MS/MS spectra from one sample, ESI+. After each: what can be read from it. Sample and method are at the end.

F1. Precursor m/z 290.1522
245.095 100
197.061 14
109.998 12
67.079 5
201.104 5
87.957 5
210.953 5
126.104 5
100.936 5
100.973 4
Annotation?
Mass differences fit C2H7N to 245.095. Formula candidates: C20H20NO+ (score 0.66, explains 37%); C12H24N3O3S+ (score 0.10, explains 66%). Top candidate: [M+H]+ of C20H19NO. RT = 366 s

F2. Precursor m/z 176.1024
115.086 100 C5H11N2O+
113.070 54 C5H9N2O+
70.064 26 C4H8N+
141.065 17 C6H9N2O2+
110.004 14
114.054 13 C5H8NO2+
97.075 7 C5H9N2+
80.928 6
114.042 5
71.020 5
Best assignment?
[M+H]+ of C6H13N3O3, probably Citrulline, NC(=O)NCCCC(N)C(=O)O. Likely class: Carboxylic acids and derivatives. RT = 797 s.
Structure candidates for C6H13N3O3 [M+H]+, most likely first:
- Citrulline, NC(=O)NCCCC(N)C(=O)O, p=86%
- other, p=14%

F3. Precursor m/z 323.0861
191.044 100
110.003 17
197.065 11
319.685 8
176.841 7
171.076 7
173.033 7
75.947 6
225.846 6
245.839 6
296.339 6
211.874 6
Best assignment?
Mass differences fit C5H8O4 to 191.044. Formula candidates: C14H15N2O7+ (score 0.39, explains 46%). RT = 688 s

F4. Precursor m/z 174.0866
114.054 100 C5H8NO2+
110.003 13
70.064 10 C4H8N+
169.084 5
60.988 5
79.049 5
130.024 5 C3H4N3O3+
Identity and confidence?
C6H12N3O3+; most likely C6H11N3O3 as [M+H]+. No structure assigned. RT = 698 s

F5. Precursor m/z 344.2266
133.085 100 C6H13O3+
177.112 33 C8H17O4+
239.147 32 C10H23O6+
283.173 30 C12H27O7+
89.059 26 C4H9O2+
109.996 17
221.138 15
197.059 11
309.192 9
329.038 8
170.016 8
193.243 6
132.163 6
151.937 6
157.142 6
85.085 6
Which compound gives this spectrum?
Tentatively heptaethylene glycol, OCCOCCOCCOCCOCCOCCOCCO (C14H30O8, [M+NH4]+). Likely class: Organooxygen compounds. RT = 238 s.
Structure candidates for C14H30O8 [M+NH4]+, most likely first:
- heptaethylene glycol, OCCOCCOCCOCCOCCOCCOCCO, p=67%
- other, p=33%

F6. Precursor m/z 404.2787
359.221 100 C22H31O4+
197.062 14
109.995 12
115.843 6
293.984 6
270.913 6
169.996 5
382.174 5
What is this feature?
Ion formula probably C24H38NO4+. RT = 174 s

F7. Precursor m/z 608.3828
547.330 100 C24H51O13+
503.304 76 C22H47O12+
353.216 51
309.190 48 C14H29O7+
397.243 39
485.294 34
441.267 32
573.346 30 C26H53O13+
459.280 25 C20H43O11+
265.163 25 C12H25O6+
221.137 23 C10H21O5+
177.112 16 C8H17O4+
415.255 16 C18H39O10+
371.227 14 C16H35O9+
197.059 12
327.200 11 C14H31O8+
267.181 8
283.178 7
355.227 6
223.156 5
436.909 5
479.310 5
Annotation?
Tentatively HO-PEG13-OH, OCCOCCOCCOCCOCCOCCOCCOCCOCCOCCOCCOCCOCCO (C26H54O14, [M+NH4]+). RT = 221 s.
Structure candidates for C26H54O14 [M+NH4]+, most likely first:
- HO-PEG13-OH, OCCOCCOCCOCCOCCOCCOCCOCCOCCOCCOCCOCCOCCO, p=66%
- other, p=34%

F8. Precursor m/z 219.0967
156.065 100 C7H10NO3+
184.060 59 C8H10NO4+
110.002 13
197.058 12
136.919 5
129.125 5
146.930 5
81.963 5
99.967 5
Which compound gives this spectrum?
Ion formula probably C8H15N2O5+. This spectrum alone may not be enough to confirm it. RT = 670 s

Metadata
Sample origin: Schizosaccharomyces pombe
Acquired on: LTQ Orbitrap Classic (Thermo Scientific)
Preparation in this study: Cell extracts analysed by HILIC (ZIC-pHILIC 150x2.1 mm, 5 um) on an LTQ Orbitrap with electrospray, positive mode, m/z 100-1000.
Material: cell extract
Dataset: MetaboLights MTBLS316 - GNPS Specific biomarkers for stochastic division patterns and starvation-induced quiescence under limited glucose levels in fission yeast
MassIVE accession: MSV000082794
